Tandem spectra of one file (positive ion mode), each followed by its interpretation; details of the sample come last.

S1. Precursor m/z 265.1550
[(120.081,78.9)[C8H10N+] (166.086,100.0)[C9H12NO2+ loss of C5H9NO] (219.149,5.4)[C13H19N2O+ loss of CH2O2] (265.155,28.3)[C14H21N2O3+ (precursor)]]
What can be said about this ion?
[M+H]+ of C14H20N2O3; a weak lead is 2-(5-aminopentanoylamino)-3-phenylpropanoic acid, NCCCCC(=O)NC(Cc1ccccc1)C(=O)O or something close to it. Estimated probability 0.51. It comes off at 1.8 min.
Candidates for C14H20N2O3 [M+H]+, with the chance of each: 2-(5-aminopentanoylamino)-3-phenylpropanoic acid, NCCCCC(=O)NC(Cc1ccccc1)C(=O)O (17%); 2-(4-aminopentanoylamino)-3-phenylpropanoic acid, CC(N)CCC(=O)NC(Cc1ccccc1)C(=O)O (11%); 2-[(4-amino-2-methylbutanoyl)amino]-3-phenylpropanoic acid, CC(CCN)C(=O)NC(Cc1ccccc1)C(=O)O (4%); something else (68%)

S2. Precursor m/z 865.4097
[(86.061,20.3)[C4H8NO+] (116.071,17.2)[C5H10NO2+] (127.087,44.6)[C6H11N2O+] (141.102,18.6)[C7H13N2O+] (155.082,54.5)[C7H11N2O2+] (165.102,29.7)[C9H13N2O+] (169.097,21.4)[C8H13N2O2+] (171.077,49.2)[C7H11N2O3+] (187.072,15.5) (187.108,66.2)[C8H15N2O3+] (211.108,18.4)[C10H15N2O3+] (226.119,31.1)[C10H16N3O3+] (244.130,34.2)[C10H18N3O4+] (266.114,17.8) (268.130,38.8)[C12H18N3O4+] (311.171,14.5) (333.156,20.3) (339.167,18.2) (379.162,18.4) (396.189,17.0)[C17H26N5O6+] (408.180,17.0)[C24H26NO5+] (412.220,51.2) (436.176,29.4)[C25H26NO6+] (582.290,30.9) (604.273,26.2)[C27H38N7O9+] (661.296,18.0) (679.342,100.0) (865.406,65.6)[C42H57N8O12+ (precursor)]]
What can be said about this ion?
Ion C42H57N8O12+, likely [2M+H]+ of C21H28N4O6; structure open. This ion alone may not settle the call. Estimated probability 0.83. It comes off at 1.8 min.

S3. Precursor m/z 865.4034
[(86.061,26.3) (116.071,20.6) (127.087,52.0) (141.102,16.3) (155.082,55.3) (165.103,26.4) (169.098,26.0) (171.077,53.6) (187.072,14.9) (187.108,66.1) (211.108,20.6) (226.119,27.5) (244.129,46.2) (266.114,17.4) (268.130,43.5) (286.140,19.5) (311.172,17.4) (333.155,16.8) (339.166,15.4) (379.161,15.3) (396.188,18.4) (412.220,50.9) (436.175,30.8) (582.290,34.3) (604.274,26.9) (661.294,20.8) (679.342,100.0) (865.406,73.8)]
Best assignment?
Low-mass fragments fit 171.077 C7H11N2O3+, 169.098 C8H13N2O2+, 165.103 C9H13N2O+, 155.082 C7H11N2O2+, 141.102 C7H13N2O+, 127.087 C6H11N2O+, 116.071 C5H10NO2+, 86.061 C4H8NO+. No formula scored well. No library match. It comes off at 1.8 min.

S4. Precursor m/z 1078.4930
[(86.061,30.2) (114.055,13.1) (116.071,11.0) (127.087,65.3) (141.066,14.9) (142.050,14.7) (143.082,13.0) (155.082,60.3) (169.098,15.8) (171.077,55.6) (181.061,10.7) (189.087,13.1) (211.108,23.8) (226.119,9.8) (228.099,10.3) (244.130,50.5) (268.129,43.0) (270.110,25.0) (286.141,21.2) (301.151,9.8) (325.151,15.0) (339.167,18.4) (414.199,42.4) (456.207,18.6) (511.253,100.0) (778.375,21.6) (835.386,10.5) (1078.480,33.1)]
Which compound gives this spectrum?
Low-mass fragments fit 171.077 C7H11N2O3+, 169.098 C8H13N2O2+, 155.082 C7H11N2O2+, 143.082 C6H11N2O2+, 142.050 C6H8NO3+, 141.066 C6H9N2O2+, 127.087 C6H11N2O+, 116.071 C5H10NO2+, 114.055 C5H8NO2+, 86.061 C4H8NO+. No formula scored well. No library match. It comes off at 1.8 min.

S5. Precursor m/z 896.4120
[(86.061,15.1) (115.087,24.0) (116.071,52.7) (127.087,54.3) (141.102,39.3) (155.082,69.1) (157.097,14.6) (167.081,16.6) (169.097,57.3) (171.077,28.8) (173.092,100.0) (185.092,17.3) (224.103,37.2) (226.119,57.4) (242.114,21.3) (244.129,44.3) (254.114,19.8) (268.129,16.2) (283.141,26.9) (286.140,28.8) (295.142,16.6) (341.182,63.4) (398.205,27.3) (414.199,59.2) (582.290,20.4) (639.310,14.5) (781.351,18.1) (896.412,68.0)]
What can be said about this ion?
Low-mass fragments fit 173.092 C7H13N2O3+, 171.077 C7H11N2O3+, 169.097 C8H13N2O2+, 157.097 C7H13N2O2+, 155.082 C7H11N2O2+, 141.102 C7H13N2O+, 127.087 C6H11N2O+, 116.071 C5H10NO2+, 115.087 C5H11N2O+, 86.061 C4H8NO+. No formula scored well. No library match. It comes off at 1.8 min.

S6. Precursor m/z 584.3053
[(86.061,15.8)[C4H8NO+] (86.097,3.0) (127.087,6.9)[C6H11N2O+] (141.102,13.8)[C7H13N2O+] (143.082,8.6)[C6H11N2O2+] (143.118,5.7)[C7H15N2O+] (155.082,11.0)[C7H11N2O2+] (169.097,24.7)[C8H13N2O2+] (171.076,31.2)[C7H11N2O3+] (226.119,7.9)[C10H16N3O3+] (244.129,59.7)[C10H18N3O4+] (268.129,12.3)[C12H18N3O4+] (301.150,9.7) (311.171,11.2) (339.166,17.8) (414.199,100.0)[C17H28N5O7+]]
Annotation?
Best ion formula, uncertain: C25H42N7O9+. Estimated probability 0.64. It comes off at 1.9 min.

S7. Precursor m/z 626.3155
[(86.061,18.4)[C4H8NO+] (127.087,7.1)[C6H11N2O+] (143.082,7.7)[C6H11N2O2+] (143.118,5.1)[C7H15N2O+] (155.082,9.3)[C7H11N2O2+] (171.077,37.7)[C7H11N2O3+] (189.087,53.8)[C7H13N2O4+] (211.108,3.4) (268.129,9.6)[C12H18N3O4+] (286.140,100.0)[C12H20N3O5+] (343.162,4.2) (381.177,3.1) (456.209,69.7)[C19H30N5O8+]]
Annotation?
Best ion formula, uncertain: C27H44N7O10+. Estimated probability 0.66. It comes off at 1.9 min.

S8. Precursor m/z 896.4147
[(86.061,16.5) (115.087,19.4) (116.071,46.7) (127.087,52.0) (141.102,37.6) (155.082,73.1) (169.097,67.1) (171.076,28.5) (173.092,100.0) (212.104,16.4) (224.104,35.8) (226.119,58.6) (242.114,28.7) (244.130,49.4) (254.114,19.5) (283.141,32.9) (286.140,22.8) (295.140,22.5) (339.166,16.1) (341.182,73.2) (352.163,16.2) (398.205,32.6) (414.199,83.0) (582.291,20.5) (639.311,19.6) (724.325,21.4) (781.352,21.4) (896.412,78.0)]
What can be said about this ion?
Low-mass fragments fit 173.092 C7H13N2O3+, 171.076 C7H11N2O3+, 169.097 C8H13N2O2+, 155.082 C7H11N2O2+, 141.102 C7H13N2O+, 127.087 C6H11N2O+, 116.071 C5H10NO2+, 115.087 C5H11N2O+, 86.061 C4H8NO+. No formula scored well. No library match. It comes off at 1.9 min.

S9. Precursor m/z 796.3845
[(86.061,18.3)[C4H8NO+] (116.071,8.5)[C5H10NO2+] (127.087,45.1)[C6H11N2O+] (129.103,30.1)[C6H13N2O+] (142.050,6.9)[C6H8NO3+] (155.082,52.9)[C7H11N2O2+] (157.097,13.5)[C7H13N2O2+] (171.077,22.8)[C7H11N2O3+] (172.108,7.0)[C7H14N3O2+] (173.092,8.5)[C7H13N2O3+] (187.072,7.6) (187.108,74.1)[C8H15N2O3+] (211.108,11.1)[C10H15N2O3+] (212.103,6.9)[C9H14N3O3+] (229.118,12.6)[C10H17N2O4+] (244.130,16.8)[C10H18N3O4+] (250.119,7.5)[C12H16N3O3+] (266.114,12.8)[C12H16N3O4+] (268.129,23.6)[C12H18N3O4+] (286.140,14.1)[C12H20N3O5+] (325.151,10.1) (357.177,37.4) (399.188,8.9) (414.199,7.2) (454.231,100.0) (511.252,27.3) (610.284,10.6)[C26H40N7O10+] (796.385,40.8)[C34H54N9O13+ (precursor)]]
What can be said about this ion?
Best ion formula, uncertain: C34H54N9O13+. Estimated probability 0.59. It comes off at 1.9 min.

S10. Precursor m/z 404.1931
[(84.045,9.6)[C4H6NO+] (110.072,1.6)[C5H8N3+] (135.092,1.4)[C8H11N2+] (136.076,10.4)[C8H10NO+] (138.092,2.8)[C8H12NO+] (153.102,4.6)[C8H13N2O+] (154.086,2.8)[C8H12NO2+] (156.077,1.2)[C6H10N3O2+] (165.055,2.2)[C9H9O3+] (178.098,4.7)[C9H12N3O+] (181.097,5.9)[C9H13N2O2+] (182.081,1.9)[C9H12NO3+] (193.134,18.8)[C11H17N2O+] (202.086,4.7)[C12H12NO2+] (206.093,3.2)[C10H12N3O2+] (221.129,18.9)[C12H17N2O2+] (241.130,3.6)[C10H17N4O3+] (249.124,5.3)[C13H17N2O3+] (275.103,3.2)[C14H15N2O4+] (298.154,1.2)[C17H20N3O2+] (299.139,3.8)[C17H19N2O3+] (303.098,2.1)[C15H15N2O5+] (341.162,1.7)[C18H21N4O3+ loss of CH5NO2] (344.161,8.6)[C18H22N3O4+ loss of CH4N2O] (345.145,30.0)[C18H21N2O5+ loss of CH5N3] (358.187,1.3)[C18H24N5O3+ loss of CH2O2] (387.167,3.0)[C19H23N4O5+ loss of NH3] (404.193,100.0)[C19H26N5O5+ (precursor)]]
Annotation?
Ion C19H26N5O5+, likely [M+H]+ of C19H25N5O5; structure open. Estimated probability 0.83. It comes off at 1.9 min.

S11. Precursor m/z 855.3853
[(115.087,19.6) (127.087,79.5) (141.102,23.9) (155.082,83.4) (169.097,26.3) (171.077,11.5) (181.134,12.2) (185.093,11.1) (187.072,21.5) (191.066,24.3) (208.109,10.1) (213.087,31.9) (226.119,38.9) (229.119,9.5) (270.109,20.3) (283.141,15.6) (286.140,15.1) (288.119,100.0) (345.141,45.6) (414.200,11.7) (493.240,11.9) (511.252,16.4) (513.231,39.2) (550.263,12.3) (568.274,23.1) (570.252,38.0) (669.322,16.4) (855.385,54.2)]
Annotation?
Low-mass fragments fit 171.077 C7H11N2O3+, 169.097 C8H13N2O2+, 155.082 C7H11N2O2+, 141.102 C7H13N2O+, 127.087 C6H11N2O+, 115.087 C5H11N2O+. No formula scored well. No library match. It comes off at 1.9 min.

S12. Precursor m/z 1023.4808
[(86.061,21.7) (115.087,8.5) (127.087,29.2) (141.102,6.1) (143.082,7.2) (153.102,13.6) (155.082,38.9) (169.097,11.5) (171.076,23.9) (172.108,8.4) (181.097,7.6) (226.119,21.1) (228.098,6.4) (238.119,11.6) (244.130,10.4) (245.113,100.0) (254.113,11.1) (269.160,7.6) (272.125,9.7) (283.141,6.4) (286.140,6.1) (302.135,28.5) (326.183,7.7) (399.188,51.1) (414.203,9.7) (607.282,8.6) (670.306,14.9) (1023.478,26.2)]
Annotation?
Low-mass fragments fit 172.108 C7H14N3O2+, 171.076 C7H11N2O3+, 169.097 C8H13N2O2+, 155.082 C7H11N2O2+, 153.102 C8H13N2O+, 143.082 C6H11N2O2+, 141.102 C7H13N2O+, 127.087 C6H11N2O+, 115.087 C5H11N2O+. No formula scored well. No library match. It comes off at 1.9 min.

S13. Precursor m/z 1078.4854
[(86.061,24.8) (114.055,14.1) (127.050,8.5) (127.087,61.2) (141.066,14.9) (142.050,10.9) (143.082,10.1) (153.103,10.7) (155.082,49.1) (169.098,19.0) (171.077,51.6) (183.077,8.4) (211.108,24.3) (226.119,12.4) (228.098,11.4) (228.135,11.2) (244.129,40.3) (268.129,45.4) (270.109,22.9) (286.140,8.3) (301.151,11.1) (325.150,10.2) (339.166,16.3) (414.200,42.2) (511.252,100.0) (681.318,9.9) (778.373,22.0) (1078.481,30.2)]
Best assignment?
Low-mass fragments fit 171.077 C7H11N2O3+, 169.098 C8H13N2O2+, 155.082 C7H11N2O2+, 153.103 C8H13N2O+, 143.082 C6H11N2O2+, 142.050 C6H8NO3+, 141.066 C6H9N2O2+, 127.087 C6H11N2O+, 127.050 C5H7N2O2+, 114.055 C5H8NO2+, 86.061 C4H8NO+. No formula scored well. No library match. It comes off at 1.9 min.

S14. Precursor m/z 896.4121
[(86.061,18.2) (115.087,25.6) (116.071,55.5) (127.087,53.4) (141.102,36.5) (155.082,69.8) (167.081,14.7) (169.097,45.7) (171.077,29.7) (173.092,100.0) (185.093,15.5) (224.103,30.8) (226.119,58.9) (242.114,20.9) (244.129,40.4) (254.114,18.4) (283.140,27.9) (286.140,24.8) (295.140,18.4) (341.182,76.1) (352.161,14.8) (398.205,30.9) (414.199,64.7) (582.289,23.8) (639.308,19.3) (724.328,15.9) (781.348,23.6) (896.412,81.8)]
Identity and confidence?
Low-mass fragments fit 173.092 C7H13N2O3+, 171.077 C7H11N2O3+, 169.097 C8H13N2O2+, 155.082 C7H11N2O2+, 141.102 C7H13N2O+, 127.087 C6H11N2O+, 116.071 C5H10NO2+, 115.087 C5H11N2O+, 86.061 C4H8NO+. No formula scored well. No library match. It comes off at 1.9 min.

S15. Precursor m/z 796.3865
[(86.061,12.3)[C4H8NO+] (116.071,8.7)[C5H10NO2+] (127.087,42.9)[C6H11N2O+] (129.102,30.8)[C6H13N2O+] (155.082,46.7)[C7H11N2O2+] (157.097,14.5)[C7H13N2O2+] (165.102,5.8)[C9H13N2O+] (171.076,19.5)[C7H11N2O3+] (172.108,6.6)[C7H14N3O2+] (173.092,6.5)[C7H13N2O3+] (187.072,6.2) (187.108,70.8)[C8H15N2O3+] (211.108,9.1)[C10H15N2O3+] (229.118,7.1)[C10H17N2O4+] (244.129,15.4)[C10H18N3O4+] (250.119,6.5)[C12H16N3O3+] (266.114,10.3)[C12H16N3O4+] (268.129,22.9)[C12H18N3O4+] (286.140,9.3)[C12H20N3O5+] (323.135,5.7) (325.151,10.1) (357.177,36.2) (414.199,6.5) (440.214,6.1) (454.231,100.0) (511.252,27.7) (610.283,11.0)[C26H40N7O10+] (796.384,41.1)[C34H54N9O13+ (precursor)]]
Annotation?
Best ion formula, uncertain: C34H54N9O13+. Estimated probability 0.59. It comes off at 1.9 min.

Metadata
Source: Alteromonas
Acquired on: Q Exactive
Preparation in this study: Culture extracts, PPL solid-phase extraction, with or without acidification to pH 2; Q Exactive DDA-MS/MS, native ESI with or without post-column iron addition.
Medium: iron-free medium
Genotype: wild type
Extract: PPL SPE, not acidified
Dataset: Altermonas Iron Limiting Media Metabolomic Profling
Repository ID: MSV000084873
